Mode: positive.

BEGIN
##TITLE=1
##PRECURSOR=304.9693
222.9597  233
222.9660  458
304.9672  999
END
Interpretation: Reads as inorganic or metal-containing ion. Observed at 0.8 min.

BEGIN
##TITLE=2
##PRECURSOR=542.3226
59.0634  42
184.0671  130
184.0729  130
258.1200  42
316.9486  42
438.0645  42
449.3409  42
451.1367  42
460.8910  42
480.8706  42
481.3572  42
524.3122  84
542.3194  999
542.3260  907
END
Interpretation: Tentative composition C28H49NO7P+. Observed at 1.7 min.

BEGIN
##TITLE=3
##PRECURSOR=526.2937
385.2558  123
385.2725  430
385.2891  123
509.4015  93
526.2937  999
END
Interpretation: Tentative composition C27H45NO7P+. Observed at 2.1 min.

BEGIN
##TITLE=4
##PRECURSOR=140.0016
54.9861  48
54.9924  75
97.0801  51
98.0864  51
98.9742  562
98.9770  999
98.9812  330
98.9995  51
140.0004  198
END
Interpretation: Reads as inorganic or metal-containing ion. Observed at 6.1 min.

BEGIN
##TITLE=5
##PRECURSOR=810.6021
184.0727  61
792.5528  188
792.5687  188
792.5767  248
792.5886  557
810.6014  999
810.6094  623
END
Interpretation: Tentative composition C46H85NO8P+. Observed at 7.2 min.
Assigned peaks: 810.6094 C46H85NO8P+ precursor; 810.6014 C46H85NO8P+ precursor; 792.5886 C46H83NO7P+; 184.0727 C5H15NO4P+

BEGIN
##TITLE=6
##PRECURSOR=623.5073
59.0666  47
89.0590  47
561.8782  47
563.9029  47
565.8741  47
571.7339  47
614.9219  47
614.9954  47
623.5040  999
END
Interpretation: Reads as inorganic or metal-containing ion. Observed at 7.3 min.

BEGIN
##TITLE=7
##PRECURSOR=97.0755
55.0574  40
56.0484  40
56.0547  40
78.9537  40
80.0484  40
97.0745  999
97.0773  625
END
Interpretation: Tentative composition C5H9N2+. Observed at 14.4 min.
Possible structures for C5H8N2 [M+H]+ (probability): 3,5-Dimethylpyrazole, Cc1cc(C)[nH]n1: 0.30; not listed: 0.70
Assigned peaks: 97.0773 C5H9N2+ precursor; 97.0745 C5H9N2+ precursor; 80.0484 C5H6N+; 56.0484 C3H6N+

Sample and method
Sample origin: Homo sapiens
Preparation in this study: Plasma lipid extraction; UPLC (ACQUITY H-Class) coupled to TripleTOF 5600 mass spectrometer.
Study design: Plasma lipidomics of women with cervical intraepithelial neoplasia grades 1 and 2/3, cervical cancer, and healthy controls. The study asks how plasma lipids change along progression from normal to precancer to cancer.
Clinical group: cervical intraepithelial neoplasia grade 1
Material: plasma
Title: Comparable plasma lipid changes in patients with high-grade cervical intraepithelial neoplasia and patients with cervical cancer
